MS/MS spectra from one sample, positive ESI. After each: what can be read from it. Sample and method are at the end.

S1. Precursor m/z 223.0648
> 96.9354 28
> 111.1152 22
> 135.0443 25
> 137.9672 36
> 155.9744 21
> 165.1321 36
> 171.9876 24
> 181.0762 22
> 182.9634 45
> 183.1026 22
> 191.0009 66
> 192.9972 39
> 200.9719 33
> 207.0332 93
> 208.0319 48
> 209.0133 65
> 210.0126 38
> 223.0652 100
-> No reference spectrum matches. Formula: undetermined. Elutes at 528 s.

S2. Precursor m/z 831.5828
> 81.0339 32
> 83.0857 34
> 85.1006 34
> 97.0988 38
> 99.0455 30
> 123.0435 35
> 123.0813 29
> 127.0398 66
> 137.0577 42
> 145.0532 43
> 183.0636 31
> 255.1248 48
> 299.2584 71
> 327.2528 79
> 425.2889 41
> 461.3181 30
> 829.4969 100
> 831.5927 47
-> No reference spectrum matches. Formula: undetermined. Low-mass fragments fit 127.0398 C6H7O3+, 123.0813 C8H11O+, 85.1006 C6H13+, 83.0857 C6H11+, 81.0339 C5H5O+. Elutes at 530 s.

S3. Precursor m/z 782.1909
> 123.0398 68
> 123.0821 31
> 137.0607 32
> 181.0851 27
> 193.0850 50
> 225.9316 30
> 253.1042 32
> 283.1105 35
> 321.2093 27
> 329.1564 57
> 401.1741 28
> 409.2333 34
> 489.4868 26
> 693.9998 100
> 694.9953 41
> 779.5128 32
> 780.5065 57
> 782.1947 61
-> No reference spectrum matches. Formula: undetermined. Low-mass fragments fit 137.0607 C8H9O2+. Elutes at 531 s.

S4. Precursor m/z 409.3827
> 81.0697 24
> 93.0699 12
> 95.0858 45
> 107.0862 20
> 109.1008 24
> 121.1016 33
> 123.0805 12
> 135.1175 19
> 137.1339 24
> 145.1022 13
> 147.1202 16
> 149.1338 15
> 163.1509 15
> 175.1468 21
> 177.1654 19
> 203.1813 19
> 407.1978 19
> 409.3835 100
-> Composition C30H49+; not identified further. This scan alone may not settle the call. Elutes at 533 s.

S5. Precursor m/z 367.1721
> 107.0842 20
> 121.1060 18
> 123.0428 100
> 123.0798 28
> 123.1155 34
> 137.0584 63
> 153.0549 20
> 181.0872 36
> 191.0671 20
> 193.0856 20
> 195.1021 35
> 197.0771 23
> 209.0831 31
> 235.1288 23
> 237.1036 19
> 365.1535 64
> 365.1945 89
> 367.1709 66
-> Ion formula probably C19H23N6S+. This scan alone may not settle the call. Elutes at 537 s.

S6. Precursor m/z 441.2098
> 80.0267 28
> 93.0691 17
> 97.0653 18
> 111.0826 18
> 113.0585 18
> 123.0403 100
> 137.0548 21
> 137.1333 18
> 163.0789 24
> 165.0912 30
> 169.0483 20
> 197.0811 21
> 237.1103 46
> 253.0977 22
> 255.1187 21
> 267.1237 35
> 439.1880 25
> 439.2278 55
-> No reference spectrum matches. Formula: undetermined. Low-mass fragments fit 137.1333 C10H17+, 97.0653 C6H9O+. Elutes at 537 s.

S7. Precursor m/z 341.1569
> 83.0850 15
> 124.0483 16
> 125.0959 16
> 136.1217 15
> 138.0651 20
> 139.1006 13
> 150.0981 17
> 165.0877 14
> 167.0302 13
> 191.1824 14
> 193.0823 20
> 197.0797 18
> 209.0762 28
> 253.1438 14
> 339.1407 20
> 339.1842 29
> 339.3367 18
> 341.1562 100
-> Ion formula probably C15H26NaO7+. The call may need more than this one scan. Elutes at 541 s.

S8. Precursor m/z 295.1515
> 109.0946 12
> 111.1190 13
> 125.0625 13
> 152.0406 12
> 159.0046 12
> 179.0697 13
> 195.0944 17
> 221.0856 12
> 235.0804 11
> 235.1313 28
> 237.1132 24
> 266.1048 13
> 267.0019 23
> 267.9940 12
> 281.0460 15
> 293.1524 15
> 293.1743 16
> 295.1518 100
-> Ion formula probably C12H19N6O3+. The call may need more than this one scan. Elutes at 542 s.

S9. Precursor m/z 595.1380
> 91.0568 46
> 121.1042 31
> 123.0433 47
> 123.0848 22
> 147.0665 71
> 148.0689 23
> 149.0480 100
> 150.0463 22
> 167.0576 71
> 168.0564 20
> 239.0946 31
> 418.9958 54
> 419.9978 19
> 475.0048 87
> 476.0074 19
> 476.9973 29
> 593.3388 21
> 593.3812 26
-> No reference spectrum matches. Formula: undetermined. Elutes at 546 s.

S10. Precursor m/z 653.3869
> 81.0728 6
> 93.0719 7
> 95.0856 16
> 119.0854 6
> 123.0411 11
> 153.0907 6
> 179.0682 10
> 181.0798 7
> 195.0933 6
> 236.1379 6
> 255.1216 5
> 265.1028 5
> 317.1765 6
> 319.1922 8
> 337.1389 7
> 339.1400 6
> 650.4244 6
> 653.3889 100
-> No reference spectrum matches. Formula: undetermined. Low-mass fragments fit 119.0854 C9H11+, 95.0856 C7H11+. Elutes at 547 s.

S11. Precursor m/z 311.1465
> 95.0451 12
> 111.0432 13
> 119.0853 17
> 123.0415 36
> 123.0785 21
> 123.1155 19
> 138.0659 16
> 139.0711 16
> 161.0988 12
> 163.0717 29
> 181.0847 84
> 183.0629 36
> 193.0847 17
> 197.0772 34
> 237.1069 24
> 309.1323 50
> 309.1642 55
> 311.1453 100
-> Ion formula probably C14H24NaO6+. This scan alone may not settle the call. Elutes at 553 s.

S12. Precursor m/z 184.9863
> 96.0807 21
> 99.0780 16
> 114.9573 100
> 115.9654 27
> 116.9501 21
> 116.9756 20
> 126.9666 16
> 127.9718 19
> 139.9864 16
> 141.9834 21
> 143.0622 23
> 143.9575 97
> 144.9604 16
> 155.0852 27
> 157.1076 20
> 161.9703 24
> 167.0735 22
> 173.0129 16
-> Reads as inorganic or metal-containing ion. Elutes at 556 s.

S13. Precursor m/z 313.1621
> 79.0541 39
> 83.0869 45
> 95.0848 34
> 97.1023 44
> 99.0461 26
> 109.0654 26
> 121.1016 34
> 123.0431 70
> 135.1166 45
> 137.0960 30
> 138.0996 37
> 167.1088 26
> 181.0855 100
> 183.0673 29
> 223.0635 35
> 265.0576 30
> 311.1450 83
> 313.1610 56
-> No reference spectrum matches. Formula: undetermined. Low-mass fragments fit 135.1166 C10H15+, 121.1016 C9H13+, 109.0654 C7H9O+, 97.1023 C7H13+, 79.0541 C6H7+. Elutes at 561 s.

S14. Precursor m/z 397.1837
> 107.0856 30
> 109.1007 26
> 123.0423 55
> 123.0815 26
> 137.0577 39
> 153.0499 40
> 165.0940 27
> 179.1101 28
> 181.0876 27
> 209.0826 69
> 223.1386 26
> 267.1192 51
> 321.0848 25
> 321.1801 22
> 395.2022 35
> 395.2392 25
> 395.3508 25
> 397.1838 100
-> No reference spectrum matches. Formula: undetermined. Low-mass fragments fit 123.0815 C8H11O+, 109.1007 C8H13+, 107.0856 C8H11+. Elutes at 563 s.

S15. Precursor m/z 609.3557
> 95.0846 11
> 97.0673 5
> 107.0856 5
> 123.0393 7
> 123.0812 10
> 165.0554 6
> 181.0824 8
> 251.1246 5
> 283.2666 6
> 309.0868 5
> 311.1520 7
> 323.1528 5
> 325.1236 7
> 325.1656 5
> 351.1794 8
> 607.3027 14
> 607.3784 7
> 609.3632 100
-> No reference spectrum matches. Formula: undetermined. Low-mass fragments fit 123.0812 C8H11O+, 107.0856 C8H11+. Elutes at 570 s.

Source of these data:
Organism: Eggerthella lenta
Mass spectrometer: maXis
Study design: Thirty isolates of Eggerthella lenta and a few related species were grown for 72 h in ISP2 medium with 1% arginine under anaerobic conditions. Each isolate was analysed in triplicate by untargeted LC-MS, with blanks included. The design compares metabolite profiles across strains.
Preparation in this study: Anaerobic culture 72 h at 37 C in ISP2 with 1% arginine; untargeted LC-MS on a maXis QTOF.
Medium: ISP2 with 1% arginine
Setting: anaerobic, 37 C
Method: maXis
Time: 72 h
Strain: 22C
Project: UCSF E lenta cultures of 30 isolates
MassIVE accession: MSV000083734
